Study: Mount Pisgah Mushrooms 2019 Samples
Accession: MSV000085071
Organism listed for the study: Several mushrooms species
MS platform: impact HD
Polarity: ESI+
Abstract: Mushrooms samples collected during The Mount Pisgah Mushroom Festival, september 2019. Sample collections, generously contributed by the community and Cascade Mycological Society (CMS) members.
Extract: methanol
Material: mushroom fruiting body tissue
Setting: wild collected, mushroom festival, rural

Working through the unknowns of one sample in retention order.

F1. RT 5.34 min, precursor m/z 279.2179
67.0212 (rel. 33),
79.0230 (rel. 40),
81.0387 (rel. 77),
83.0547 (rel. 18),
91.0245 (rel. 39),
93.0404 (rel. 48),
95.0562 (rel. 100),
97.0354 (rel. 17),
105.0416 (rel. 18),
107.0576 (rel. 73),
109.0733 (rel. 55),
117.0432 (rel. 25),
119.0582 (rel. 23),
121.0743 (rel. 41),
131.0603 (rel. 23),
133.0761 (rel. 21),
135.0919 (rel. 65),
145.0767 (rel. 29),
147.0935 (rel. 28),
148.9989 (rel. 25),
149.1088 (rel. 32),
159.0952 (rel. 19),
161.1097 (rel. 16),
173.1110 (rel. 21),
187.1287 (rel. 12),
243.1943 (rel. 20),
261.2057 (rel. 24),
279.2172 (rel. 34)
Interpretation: Neutral losses: H2O to 261.2057. Small ions: 135.0919 C8H11N2+, 133.0761 C8H9N2+. Formula: undetermined. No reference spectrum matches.

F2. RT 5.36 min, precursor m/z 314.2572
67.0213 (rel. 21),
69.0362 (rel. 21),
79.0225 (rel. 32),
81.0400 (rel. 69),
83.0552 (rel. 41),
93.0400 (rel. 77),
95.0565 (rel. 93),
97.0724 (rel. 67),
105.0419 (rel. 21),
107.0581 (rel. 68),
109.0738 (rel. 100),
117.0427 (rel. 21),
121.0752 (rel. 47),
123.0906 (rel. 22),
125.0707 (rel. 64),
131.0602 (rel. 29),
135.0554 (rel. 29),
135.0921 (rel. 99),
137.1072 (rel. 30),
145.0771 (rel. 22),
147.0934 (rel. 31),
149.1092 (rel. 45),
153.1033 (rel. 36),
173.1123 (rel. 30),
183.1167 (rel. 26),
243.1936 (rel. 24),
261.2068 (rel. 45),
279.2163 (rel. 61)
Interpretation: Small ions: 137.1072 C8H13N2+, 135.0921 C8H11N2+, 131.0602 C8H7N2+, 121.0752 C7H9N2+. Formula: undetermined. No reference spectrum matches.

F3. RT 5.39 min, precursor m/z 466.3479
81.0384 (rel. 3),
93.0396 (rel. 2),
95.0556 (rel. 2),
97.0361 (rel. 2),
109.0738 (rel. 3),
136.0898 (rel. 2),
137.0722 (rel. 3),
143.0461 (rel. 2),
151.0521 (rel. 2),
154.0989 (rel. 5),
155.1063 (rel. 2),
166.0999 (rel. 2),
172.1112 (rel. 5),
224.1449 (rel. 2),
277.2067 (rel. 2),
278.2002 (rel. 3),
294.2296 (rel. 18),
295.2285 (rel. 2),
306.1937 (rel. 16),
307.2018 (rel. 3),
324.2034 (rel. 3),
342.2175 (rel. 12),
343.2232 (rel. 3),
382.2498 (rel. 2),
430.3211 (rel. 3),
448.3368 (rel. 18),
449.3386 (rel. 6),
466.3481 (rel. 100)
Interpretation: Neutral losses: H2O to 448.3368. Small ions: 172.1112 C12H14N+. Formula: undetermined. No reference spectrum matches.

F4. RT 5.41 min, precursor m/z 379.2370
69.0393 (rel. 1),
74.0269 (rel. 1),
102.0236 (rel. 1),
107.0588 (rel. 1) = C4H8N2Na+,
120.0388 (rel. 1),
157.0787 (rel. 2),
193.1016 (rel. 3) = C15H13+ (loss of C7H19N2NaO2),
197.1090 (rel. 1),
198.1152 (rel. 1),
207.0993 (rel. 1),
209.0964 (rel. 25) = C15H13O+ (loss of C7H19N2NaO),
210.1173 (rel. 2),
222.1232 (rel. 1),
235.1330 (rel. 1),
236.1374 (rel. 4),
237.1413 (rel. 3),
249.1494 (rel. 1),
250.1530 (rel. 3),
251.1591 (rel. 1),
252.1627 (rel. 1),
319.2105 (rel. 1),
335.1727 (rel. 1),
351.1694 (rel. 1),
353.1932 (rel. 1),
376.2928 (rel. 2),
377.2278 (rel. 1),
377.3064 (rel. 3),
379.2364 (rel. 100) = precursor
Interpretation: Tentative composition C22H32N2NaO2+. Another ion of the same compound would help confirm this.

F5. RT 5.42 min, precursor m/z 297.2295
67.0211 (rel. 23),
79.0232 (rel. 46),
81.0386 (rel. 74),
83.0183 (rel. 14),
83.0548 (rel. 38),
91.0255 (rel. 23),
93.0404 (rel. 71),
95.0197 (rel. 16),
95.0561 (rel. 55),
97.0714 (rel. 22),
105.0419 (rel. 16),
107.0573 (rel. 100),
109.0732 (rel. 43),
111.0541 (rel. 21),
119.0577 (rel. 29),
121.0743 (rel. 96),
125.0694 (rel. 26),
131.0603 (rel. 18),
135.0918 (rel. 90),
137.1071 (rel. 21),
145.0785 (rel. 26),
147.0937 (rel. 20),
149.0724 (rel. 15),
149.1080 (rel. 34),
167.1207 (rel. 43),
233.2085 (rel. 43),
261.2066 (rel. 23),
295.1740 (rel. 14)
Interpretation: Neutral losses: 2 H2O to 261.2066. Small ions: 137.1071 C8H13N2+, 135.0918 C8H11N2+. Formula: undetermined. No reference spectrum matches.

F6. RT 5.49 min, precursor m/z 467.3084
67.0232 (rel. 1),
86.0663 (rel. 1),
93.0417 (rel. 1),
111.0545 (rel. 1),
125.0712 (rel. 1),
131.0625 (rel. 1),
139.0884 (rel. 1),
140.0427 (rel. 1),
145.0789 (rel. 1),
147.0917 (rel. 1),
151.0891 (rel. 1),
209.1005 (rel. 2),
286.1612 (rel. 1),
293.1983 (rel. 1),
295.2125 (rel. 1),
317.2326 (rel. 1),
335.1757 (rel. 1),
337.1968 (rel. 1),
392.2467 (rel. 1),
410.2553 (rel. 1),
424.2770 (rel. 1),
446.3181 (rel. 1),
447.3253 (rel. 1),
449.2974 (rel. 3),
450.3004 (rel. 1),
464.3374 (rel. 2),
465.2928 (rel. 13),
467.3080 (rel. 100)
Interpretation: Neutral losses: H2O to 449.2974. Small ions: 147.0917 C9H11N2+, 125.0712 C6H9N2O+, 111.0545 C5H7N2O+. Formula: undetermined. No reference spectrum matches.

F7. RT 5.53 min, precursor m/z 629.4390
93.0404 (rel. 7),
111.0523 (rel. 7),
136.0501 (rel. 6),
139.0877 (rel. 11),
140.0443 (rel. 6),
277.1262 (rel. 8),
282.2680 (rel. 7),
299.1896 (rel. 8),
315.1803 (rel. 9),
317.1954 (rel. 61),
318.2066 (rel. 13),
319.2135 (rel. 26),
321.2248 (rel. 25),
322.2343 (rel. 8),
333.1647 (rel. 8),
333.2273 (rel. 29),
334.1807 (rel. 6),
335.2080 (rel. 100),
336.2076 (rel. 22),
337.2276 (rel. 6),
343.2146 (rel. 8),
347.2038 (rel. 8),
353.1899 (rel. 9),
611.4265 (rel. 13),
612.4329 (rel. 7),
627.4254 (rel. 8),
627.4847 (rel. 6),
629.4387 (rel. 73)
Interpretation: Neutral losses: H2O to 611.4265. Formula: undetermined. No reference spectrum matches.

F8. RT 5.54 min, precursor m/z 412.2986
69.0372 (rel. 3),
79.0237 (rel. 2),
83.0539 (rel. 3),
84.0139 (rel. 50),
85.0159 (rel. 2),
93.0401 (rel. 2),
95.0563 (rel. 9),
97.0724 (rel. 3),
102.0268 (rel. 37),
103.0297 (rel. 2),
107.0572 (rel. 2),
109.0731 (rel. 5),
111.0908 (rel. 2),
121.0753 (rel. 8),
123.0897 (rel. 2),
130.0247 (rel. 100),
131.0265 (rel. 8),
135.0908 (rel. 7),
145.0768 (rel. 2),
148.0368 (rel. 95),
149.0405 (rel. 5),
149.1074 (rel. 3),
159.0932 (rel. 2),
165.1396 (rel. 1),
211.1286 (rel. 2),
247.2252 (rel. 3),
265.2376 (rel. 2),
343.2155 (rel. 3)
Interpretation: Small ions: 135.0908 C8H11N2+, 121.0753 C7H9N2+. Formula: undetermined. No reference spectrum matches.

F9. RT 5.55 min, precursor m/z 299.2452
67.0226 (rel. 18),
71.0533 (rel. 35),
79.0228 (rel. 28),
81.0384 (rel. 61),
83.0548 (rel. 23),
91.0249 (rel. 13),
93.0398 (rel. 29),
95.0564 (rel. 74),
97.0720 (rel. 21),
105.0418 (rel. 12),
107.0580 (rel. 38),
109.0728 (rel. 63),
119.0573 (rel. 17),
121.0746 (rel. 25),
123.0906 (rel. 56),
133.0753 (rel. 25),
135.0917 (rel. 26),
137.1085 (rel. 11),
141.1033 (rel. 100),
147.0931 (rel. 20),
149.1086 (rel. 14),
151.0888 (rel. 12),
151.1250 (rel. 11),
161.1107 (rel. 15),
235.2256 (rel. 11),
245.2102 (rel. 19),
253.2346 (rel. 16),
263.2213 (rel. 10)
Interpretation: Small ions: 135.0917 C8H11N2+. Formula: undetermined. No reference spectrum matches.

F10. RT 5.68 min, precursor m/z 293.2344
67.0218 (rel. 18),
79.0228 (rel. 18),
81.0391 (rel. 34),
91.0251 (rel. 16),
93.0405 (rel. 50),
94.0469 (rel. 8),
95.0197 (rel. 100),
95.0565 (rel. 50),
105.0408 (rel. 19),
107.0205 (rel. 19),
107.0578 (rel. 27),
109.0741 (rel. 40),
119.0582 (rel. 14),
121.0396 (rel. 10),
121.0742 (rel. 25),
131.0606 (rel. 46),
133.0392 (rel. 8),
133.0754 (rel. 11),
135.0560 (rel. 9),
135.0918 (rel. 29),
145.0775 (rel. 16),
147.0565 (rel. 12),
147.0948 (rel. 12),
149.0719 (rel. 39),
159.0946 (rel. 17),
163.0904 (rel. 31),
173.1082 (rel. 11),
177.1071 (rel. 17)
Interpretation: Small ions: 135.0918 C8H11N2+, 133.0754 C8H9N2+. Formula: undetermined. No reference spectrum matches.

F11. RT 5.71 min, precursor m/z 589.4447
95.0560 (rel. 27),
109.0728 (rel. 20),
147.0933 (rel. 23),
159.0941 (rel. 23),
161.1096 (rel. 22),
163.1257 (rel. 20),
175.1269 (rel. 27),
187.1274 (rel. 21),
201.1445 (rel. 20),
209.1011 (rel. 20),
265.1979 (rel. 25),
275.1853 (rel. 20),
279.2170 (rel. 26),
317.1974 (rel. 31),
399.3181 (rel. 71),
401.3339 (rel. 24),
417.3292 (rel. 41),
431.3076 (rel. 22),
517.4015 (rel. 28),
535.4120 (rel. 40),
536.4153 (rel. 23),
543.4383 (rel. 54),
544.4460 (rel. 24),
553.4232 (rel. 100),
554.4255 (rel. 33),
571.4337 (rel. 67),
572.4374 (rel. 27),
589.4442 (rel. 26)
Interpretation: Neutral losses: H2O to 571.4337, 2 H2O to 553.4232, CH2O2 to 543.4383, 3 H2O to 535.4120. Formula: undetermined. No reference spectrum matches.

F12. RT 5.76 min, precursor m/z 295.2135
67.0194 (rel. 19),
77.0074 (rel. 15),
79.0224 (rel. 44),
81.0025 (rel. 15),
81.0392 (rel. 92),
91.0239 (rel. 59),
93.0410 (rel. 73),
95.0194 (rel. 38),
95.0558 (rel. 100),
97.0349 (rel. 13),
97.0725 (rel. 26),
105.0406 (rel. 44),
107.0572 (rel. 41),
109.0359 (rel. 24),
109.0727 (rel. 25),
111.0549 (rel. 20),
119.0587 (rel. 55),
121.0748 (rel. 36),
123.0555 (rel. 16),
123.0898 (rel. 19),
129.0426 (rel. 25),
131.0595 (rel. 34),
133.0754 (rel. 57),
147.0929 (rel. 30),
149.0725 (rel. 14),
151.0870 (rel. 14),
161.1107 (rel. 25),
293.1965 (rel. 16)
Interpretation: Small ions: 151.0870 C8H11N2O+, 133.0754 C8H9N2+, 123.0555 C6H7N2O+, 111.0549 C5H7N2O+. Formula: undetermined. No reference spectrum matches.

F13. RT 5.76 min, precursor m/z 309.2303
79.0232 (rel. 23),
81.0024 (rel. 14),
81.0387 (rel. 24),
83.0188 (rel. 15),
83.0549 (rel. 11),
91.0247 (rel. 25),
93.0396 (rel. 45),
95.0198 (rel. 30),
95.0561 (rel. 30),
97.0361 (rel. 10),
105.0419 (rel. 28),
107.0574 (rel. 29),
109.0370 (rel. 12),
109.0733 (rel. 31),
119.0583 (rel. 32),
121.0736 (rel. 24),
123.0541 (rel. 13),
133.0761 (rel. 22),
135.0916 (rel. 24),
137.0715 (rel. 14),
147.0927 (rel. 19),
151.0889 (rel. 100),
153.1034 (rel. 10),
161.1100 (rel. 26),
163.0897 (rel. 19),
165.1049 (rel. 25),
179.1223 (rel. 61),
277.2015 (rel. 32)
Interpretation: Small ions: 135.0916 C8H11N2+, 133.0761 C8H9N2+. Formula: undetermined. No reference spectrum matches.

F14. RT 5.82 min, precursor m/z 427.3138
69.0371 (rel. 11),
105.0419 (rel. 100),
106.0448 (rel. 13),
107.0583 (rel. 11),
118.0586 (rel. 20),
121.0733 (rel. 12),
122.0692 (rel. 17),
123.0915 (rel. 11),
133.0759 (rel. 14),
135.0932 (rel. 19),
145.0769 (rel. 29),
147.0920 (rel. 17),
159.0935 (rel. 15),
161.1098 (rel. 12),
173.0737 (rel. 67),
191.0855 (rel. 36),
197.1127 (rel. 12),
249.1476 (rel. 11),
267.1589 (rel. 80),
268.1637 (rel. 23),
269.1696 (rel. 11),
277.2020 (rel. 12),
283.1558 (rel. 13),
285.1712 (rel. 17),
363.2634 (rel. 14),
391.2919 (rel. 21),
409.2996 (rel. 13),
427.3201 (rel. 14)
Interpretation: Neutral losses: 2 H2O to 391.2919. Small ions: 147.0920 C9H11N2+, 133.0759 C8H9N2+, 123.0915 C7H11N2+. Formula: undetermined. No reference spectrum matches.

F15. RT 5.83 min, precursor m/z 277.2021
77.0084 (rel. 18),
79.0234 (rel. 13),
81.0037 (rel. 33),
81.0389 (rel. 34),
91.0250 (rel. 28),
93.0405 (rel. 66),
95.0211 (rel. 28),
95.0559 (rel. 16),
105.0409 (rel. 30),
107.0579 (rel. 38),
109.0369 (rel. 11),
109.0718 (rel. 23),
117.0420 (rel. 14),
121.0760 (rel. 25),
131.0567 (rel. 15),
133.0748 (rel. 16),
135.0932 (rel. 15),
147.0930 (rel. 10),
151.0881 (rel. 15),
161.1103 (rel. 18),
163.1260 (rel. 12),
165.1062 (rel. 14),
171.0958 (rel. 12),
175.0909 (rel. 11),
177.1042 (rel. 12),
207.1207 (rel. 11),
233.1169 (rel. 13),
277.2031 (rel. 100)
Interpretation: Small ions: 121.0760 C7H9N2+. Formula: undetermined. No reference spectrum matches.

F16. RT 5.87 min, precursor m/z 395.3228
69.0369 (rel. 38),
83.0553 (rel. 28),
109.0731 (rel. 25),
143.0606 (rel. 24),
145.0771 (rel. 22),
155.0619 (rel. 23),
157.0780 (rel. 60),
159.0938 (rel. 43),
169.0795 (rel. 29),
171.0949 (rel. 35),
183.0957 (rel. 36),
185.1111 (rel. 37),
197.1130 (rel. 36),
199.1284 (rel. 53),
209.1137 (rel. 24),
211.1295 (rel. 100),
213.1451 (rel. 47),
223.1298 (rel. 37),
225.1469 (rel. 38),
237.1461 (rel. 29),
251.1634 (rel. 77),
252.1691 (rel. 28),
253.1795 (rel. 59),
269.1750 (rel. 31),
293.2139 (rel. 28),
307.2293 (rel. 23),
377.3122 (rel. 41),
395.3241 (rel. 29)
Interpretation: Neutral losses: H2O to 377.3122. Small ions: 143.0606 C9H7N2+. Formula: undetermined. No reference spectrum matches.

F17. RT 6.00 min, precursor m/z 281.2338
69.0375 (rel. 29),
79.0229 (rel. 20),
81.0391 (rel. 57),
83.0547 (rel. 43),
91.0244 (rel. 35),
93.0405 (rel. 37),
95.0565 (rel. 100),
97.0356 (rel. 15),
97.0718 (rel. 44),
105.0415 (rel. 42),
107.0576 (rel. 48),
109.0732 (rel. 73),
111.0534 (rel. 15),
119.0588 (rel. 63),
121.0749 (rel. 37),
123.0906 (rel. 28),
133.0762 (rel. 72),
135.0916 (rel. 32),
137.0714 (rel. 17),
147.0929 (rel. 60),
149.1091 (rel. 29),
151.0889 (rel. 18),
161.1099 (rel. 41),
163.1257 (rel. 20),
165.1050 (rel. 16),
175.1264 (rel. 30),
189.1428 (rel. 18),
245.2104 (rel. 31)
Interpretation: Small ions: 135.0916 C8H11N2+. Formula: undetermined. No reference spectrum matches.

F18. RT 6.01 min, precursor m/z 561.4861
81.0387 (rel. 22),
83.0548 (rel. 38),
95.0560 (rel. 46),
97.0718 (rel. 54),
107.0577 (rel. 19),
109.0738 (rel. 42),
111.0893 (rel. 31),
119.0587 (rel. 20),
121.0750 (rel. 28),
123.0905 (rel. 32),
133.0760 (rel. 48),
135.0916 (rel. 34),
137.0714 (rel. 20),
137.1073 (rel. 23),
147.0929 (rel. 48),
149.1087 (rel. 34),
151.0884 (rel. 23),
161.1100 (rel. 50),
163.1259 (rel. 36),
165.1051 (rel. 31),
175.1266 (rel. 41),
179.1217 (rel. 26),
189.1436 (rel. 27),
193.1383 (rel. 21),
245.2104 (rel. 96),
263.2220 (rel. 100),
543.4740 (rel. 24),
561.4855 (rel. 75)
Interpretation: Neutral losses: H2O to 543.4740. Small ions: 137.1073 C8H13N2+, 137.0714 C7H9N2O+, 135.0916 C8H11N2+, 133.0760 C8H9N2+. Formula: undetermined. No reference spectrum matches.

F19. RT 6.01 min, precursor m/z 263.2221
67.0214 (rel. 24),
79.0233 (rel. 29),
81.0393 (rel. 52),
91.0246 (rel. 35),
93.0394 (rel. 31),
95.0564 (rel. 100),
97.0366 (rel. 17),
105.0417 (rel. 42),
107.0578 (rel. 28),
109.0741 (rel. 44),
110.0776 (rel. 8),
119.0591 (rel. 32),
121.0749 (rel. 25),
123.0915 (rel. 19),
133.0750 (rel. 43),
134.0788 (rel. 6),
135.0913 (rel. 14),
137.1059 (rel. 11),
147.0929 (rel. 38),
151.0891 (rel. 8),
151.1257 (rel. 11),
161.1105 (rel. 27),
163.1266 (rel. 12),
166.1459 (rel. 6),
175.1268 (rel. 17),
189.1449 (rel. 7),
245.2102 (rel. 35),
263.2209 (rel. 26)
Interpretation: Tentative composition C14H31O4+. May be an in-source fragment. Much of the strong signal is not assigned to this ion.
